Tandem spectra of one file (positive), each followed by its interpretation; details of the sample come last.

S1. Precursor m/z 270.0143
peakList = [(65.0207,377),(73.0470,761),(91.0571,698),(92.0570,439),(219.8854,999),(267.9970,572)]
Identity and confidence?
Reads as magnesium adduct ion (MgC14H7O3Na+). This scan alone may not settle the call. It comes off at 0.0 min.

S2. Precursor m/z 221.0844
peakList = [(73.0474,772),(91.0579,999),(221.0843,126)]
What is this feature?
Reads as metal adduct ion. It comes off at 0.1 min.

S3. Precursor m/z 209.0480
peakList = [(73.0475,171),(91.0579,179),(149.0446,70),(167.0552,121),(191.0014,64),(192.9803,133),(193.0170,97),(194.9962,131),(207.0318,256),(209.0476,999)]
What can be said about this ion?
Reads as siloxane background ion. It comes off at 0.1 min.

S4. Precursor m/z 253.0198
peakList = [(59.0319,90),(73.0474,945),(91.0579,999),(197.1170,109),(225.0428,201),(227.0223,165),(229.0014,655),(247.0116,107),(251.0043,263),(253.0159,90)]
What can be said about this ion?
Reads as iron adduct ion (FeC7H17O4S+). It comes off at 0.1 min.

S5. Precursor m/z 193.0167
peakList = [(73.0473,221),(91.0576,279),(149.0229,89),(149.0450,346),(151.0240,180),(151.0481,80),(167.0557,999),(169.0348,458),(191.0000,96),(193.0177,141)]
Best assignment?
Reads as siloxane background ion. It comes off at 0.1 min.

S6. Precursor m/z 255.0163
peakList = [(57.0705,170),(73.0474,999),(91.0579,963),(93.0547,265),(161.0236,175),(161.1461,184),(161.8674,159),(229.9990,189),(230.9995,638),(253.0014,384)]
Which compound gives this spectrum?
Low-mass fragments fit 93.0547 C3H9O3+, 57.0705 C4H9+. No formula scored well. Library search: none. It comes off at 0.1 min.

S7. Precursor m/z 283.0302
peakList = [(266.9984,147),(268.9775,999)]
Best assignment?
Reads as inorganic or metal-containing ion. It comes off at 0.1 min.

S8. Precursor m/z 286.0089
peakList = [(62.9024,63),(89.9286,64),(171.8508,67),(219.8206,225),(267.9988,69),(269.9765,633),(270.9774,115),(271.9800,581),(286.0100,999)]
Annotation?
Reads as inorganic or metal-containing ion. This scan alone may not settle the call. It comes off at 0.2 min.

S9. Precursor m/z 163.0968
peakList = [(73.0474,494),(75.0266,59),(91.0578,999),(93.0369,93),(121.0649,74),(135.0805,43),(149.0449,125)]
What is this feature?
No formula scored well. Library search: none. It comes off at 0.2 min.

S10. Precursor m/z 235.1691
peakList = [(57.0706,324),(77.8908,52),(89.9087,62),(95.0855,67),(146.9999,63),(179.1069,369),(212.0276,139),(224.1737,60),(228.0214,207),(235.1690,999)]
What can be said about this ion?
Tentatively 3,5-Ditert-butyl-4-hydroxybenzaldehyde, CC(C)(C)c1cc(C=O)cc(C(C)(C)C)c1O (C15H22O2, [M+H]+). This scan alone may not settle the call. It comes off at 0.2 min.
Possible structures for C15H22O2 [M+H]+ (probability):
  3,5-Ditert-butyl-4-hydroxybenzaldehyde, CC(C)(C)c1cc(C=O)cc(C(C)(C)C)c1O: 0.57
  3,5-Di-tert-butylsalicylaldehyde, CC(C)(C)c1cc(C=O)c(O)c(C(C)(C)C)c1: 0.09
  none of these: 0.34
Peaks:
  235.1690: C15H23O2+ precursor
  179.1069: C11H15O2+ (loss of C4H8)
  95.0855: C7H11+
  57.0706: C4H9+

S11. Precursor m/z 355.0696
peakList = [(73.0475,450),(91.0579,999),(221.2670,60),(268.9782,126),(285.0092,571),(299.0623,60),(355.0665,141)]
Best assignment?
Reads as siloxane background ion. It comes off at 0.2 min.

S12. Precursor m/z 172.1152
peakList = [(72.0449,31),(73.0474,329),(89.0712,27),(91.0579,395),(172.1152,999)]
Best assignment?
No formula scored well. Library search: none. It comes off at 0.3 min.

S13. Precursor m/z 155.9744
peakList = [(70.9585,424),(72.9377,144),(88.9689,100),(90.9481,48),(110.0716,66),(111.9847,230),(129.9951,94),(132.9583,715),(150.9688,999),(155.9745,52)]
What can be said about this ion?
Reads as inorganic or metal-containing ion. It comes off at 0.3 min.

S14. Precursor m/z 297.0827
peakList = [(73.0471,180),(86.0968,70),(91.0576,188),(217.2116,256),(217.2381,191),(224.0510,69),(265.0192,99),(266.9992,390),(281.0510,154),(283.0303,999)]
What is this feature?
Reads as iron adduct ion (FeC10H25O4S+). It comes off at 0.3 min.

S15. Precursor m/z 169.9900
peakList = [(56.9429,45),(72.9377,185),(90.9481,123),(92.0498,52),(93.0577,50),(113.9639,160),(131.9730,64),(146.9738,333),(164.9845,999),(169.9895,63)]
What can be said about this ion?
Reads as inorganic or metal-containing ion. It comes off at 0.4 min.

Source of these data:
Organism: Pleurocapsa sp. PCC 7327
Mass spectrometer: Q Exactive HF
Study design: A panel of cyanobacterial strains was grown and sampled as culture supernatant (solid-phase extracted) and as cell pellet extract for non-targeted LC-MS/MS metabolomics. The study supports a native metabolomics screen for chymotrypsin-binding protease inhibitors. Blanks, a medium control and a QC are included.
Material: culture supernatant (SPE)
Method: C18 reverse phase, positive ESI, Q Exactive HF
Extract: solid-phase extraction of supernatant
Project: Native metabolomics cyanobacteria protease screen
